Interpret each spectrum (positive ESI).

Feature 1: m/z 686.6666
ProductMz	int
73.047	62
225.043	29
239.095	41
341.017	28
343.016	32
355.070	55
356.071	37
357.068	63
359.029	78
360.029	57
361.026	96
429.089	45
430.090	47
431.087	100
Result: No confident match or formula.

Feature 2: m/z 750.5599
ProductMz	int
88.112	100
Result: Small ions: 88.112 C5H14N+. Candidate ion formulas, none certain: C47H77NO4P+ (69% of fragment height).

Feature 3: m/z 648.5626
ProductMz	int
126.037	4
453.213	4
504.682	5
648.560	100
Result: Best ion formula, uncertain: C45H75S+. What was isolated is the M+1 isotope of that ion.

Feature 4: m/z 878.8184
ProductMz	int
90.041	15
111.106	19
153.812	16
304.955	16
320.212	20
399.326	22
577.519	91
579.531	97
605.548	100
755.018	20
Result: Composition C55H108NO6+; not identified further. This scan alone may not settle the call.

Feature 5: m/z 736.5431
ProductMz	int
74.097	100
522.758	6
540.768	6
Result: Best ion formula, uncertain: C51H71NNaO+. This scan alone may not settle the call.
Annotated peaks: 74.097: C4H12N+

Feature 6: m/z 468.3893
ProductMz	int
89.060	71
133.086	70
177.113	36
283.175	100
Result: Ion C24H54NO7+, likely [M+NH4]+ of C24H50O7; structure open. Likely class: Organooxygen compounds.
Ranked candidates for C24H50O7 [M+NH4]+: 14% Hexaethylene glycol monododecyl ether, CCCCCCCCCCCCOCCOCCOCCOCCOCCOCCO | 10% CCCCCCCCCCC(C)OCCOCCOCCOCCOCCOCCO (in silico) | 5% CC(C)CC(C)CC(CC(C)C)OCCOCCOCCOCCOCCOCCO | 71% something else
Annotated peaks: 283.175: C12H27O7+

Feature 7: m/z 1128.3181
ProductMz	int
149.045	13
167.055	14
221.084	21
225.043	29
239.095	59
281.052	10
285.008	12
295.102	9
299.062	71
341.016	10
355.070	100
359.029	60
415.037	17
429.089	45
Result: Likely siloxane background ion.

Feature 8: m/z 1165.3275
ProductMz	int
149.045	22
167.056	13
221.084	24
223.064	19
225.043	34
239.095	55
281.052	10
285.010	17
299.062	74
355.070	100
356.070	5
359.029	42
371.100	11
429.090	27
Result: Likely siloxane background ion.

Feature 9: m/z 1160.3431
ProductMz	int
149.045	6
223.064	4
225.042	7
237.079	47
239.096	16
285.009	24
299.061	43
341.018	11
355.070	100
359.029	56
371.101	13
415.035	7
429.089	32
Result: Likely siloxane background ion.

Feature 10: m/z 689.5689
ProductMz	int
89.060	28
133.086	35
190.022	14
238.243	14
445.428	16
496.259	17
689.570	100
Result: Best ion formula, uncertain: C41H78NaO6+.

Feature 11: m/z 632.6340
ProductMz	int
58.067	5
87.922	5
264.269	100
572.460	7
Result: A weak lead: Cer 42:1;O2, C42H83NO3, [M+H-H2O]+.
Annotated peaks: 264.269: C18H34N+

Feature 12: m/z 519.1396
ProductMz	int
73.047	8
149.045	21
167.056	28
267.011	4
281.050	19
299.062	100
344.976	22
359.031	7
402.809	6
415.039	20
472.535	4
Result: Small ions: 167.056 C6H7N4O2+, 149.045 C5H9O5+.

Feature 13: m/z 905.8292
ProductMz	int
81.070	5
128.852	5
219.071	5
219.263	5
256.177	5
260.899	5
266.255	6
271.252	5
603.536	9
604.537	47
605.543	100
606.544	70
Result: Composition C56H109N2O6+; not identified further. This ion alone may not settle the call.

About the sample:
Sample origin: Homo sapiens
Mass spectrometer: Thermo Q Exactive Orbitrap
Material: LNCaP AI cells
Extract: butanol-methanol (1:1)
Method: positive polarity, reversed-phase C18
Sample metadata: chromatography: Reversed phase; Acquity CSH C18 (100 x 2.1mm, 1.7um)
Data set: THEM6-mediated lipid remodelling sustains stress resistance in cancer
